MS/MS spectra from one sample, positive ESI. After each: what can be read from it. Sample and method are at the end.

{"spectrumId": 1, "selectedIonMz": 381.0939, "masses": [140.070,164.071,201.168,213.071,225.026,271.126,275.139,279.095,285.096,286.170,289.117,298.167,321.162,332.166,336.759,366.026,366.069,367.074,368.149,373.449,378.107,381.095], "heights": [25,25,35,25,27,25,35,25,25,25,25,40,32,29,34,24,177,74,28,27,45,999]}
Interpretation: Tentative composition C21H17O7+. Eluted at 241 s.

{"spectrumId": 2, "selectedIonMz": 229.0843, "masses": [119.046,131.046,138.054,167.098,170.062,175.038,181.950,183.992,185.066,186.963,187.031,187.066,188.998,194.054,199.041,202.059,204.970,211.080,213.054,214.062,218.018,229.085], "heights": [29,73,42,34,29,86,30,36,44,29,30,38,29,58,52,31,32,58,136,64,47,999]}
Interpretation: The ion is C14H13O3+. Eluted at 240 s.

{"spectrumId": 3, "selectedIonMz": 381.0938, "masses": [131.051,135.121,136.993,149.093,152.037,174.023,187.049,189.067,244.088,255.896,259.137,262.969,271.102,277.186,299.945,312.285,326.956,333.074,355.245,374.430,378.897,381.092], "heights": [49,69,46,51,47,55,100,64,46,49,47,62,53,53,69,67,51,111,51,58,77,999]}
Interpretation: Tentative composition C19H18NaO7+. This scan alone may not settle the call. Eluted at 249 s.

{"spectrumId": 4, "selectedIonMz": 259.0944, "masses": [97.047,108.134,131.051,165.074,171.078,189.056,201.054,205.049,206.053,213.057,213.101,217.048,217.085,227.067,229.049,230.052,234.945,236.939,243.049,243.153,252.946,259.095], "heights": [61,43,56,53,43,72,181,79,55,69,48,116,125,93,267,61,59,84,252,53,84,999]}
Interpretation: C15H15O4+; most likely C15H14O4 as [M+H]+. No structure assigned. Eluted at 225 s.

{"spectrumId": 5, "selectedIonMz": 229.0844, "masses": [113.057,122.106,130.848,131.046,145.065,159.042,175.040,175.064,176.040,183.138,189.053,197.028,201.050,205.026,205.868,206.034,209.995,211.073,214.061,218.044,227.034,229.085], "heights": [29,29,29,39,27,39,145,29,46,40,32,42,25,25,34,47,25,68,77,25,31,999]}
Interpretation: The ion is C14H13O3+. Eluted at 251 s.

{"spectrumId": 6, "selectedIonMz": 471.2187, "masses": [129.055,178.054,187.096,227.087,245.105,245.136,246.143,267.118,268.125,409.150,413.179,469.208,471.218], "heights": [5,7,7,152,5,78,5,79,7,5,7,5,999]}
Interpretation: Tentative composition C21H36NaO10+. Eluted at 252 s.
Assigned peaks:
  187.096: C9H15O4+
  227.087: C9H16NaO5+
  245.136: C12H21O5+
  267.118: C12H20NaO5+
  471.218: C21H36NaO10+ (precursor)
Candidates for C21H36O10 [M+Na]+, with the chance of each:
  CC(O)COC(=O)CCCCC(=O)OCC(C)OC(=O)CCCCC(=O)OCC(C)O (in silico) (8%)
  CC(COC(=O)CCCCC(=O)OCCCO)OC(=O)CCCCC(=O)OCCCO (in silico) (4%)
  none of these (88%)

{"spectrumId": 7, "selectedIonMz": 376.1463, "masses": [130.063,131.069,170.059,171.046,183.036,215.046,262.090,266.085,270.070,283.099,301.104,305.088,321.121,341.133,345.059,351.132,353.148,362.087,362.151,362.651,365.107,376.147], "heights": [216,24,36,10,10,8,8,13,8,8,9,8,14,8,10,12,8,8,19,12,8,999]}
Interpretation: Tentative composition C22H22N3OS+. This scan alone may not settle the call. Eluted at 237 s.
Assigned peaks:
  130.063: C9H8N+
  170.059: C11H8NO+
  301.104: C21H17S+
  376.147: C22H22N3OS+ (precursor)

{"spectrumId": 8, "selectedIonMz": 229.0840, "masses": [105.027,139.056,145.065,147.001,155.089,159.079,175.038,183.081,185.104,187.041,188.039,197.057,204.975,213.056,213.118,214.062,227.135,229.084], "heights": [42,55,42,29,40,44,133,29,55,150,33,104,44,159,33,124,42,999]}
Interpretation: C14H13O3+; most likely C14H12O3 as [M+H]+. No structure assigned. Eluted at 236 s.

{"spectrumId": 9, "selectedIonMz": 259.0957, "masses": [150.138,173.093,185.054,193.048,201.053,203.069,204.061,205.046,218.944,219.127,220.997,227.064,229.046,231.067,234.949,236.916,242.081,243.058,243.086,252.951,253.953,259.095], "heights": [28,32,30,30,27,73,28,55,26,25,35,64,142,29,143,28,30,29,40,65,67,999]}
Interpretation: Tentative composition C15H15O4+. Eluted at 239 s.

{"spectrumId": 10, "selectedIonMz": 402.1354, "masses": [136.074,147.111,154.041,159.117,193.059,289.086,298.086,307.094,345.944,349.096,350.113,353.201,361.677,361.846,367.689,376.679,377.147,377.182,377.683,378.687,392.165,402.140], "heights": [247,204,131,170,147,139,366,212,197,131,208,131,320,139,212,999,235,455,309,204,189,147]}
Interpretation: Fragments with one fitting formula: 159.117 C12H15+, 147.111 C6H15N2O2+. Eluted at 234 s.

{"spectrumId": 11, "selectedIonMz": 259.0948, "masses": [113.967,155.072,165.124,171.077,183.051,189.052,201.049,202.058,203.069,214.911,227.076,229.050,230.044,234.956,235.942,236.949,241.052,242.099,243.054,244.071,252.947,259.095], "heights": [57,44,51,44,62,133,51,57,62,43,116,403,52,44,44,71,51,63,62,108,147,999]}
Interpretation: Tentative composition C15H15O4+. Eluted at 229 s.

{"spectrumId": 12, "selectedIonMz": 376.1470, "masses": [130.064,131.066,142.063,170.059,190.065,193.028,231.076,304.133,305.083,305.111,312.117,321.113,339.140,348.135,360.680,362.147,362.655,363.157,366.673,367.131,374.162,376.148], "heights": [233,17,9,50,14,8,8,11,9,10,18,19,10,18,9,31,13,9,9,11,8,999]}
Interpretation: Tentative composition C22H22N3OS+. This scan alone may not settle the call. Eluted at 235 s.
Assigned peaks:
  130.064: C9H8N+
  170.059: C11H8NO+
  376.148: C22H22N3OS+ (precursor)

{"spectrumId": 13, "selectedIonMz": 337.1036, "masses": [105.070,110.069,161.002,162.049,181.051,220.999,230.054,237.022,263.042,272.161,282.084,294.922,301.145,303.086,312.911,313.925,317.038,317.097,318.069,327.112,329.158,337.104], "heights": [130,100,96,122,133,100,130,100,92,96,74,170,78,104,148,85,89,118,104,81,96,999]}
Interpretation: Tentative composition C18H18NaO5+. This scan alone may not settle the call. Eluted at 241 s.

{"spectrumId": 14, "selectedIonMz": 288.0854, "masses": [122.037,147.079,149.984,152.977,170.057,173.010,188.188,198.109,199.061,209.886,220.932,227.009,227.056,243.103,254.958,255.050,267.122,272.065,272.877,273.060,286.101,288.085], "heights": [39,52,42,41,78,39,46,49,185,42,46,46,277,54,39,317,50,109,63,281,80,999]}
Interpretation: C15H14NO5+; most likely C15H13NO5 as [M+H]+. No structure assigned. Eluted at 222 s.
Assigned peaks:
  147.079: C10H11O+
  170.057: C8H10O4+•
  199.061: C12H9NO2+•
  227.056: C13H9NO3+•
  255.050: C14H9NO4+•
  272.065: C15H12O5+•
  273.060: C14H11NO5+•
  288.085: C15H14NO5+ (precursor)
Candidates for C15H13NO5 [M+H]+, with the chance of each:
  1,3,5-trihydroxy-2-methoxy-10-methylacridin-9-one, COc1c(O)cc2c(c1O)c(=O)c1cccc(O)c1n2C (14%)
  Paecilomycone C, COc1cc(O)c2c(N)c(O)c(O)c3c2c1C(C)=CC3=O (5%)
  6-hydroxy-2,7-dimethoxy-9-methylcarbazole-1,4-dione, COC1=CC(=O)c2c(n(C)c3cc(OC)c(O)cc23)C1=O (4%)
  none of these (77%)

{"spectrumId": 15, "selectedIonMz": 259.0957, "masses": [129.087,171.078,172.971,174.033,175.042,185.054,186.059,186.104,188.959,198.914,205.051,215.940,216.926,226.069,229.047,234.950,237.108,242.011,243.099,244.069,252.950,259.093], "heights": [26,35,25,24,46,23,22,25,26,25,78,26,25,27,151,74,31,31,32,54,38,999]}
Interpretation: Tentative composition C15H15O4+. Eluted at 226 s.

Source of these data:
Source: Citrus sinensis
Mass spectrometer: maXis 4G
Preparation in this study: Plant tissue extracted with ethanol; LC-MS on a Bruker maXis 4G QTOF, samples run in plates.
Sample: genotype: rootstock: Cleopatra Mandarin; material: Roots; hlb disease rating: 3.5; strain: Temple
Title: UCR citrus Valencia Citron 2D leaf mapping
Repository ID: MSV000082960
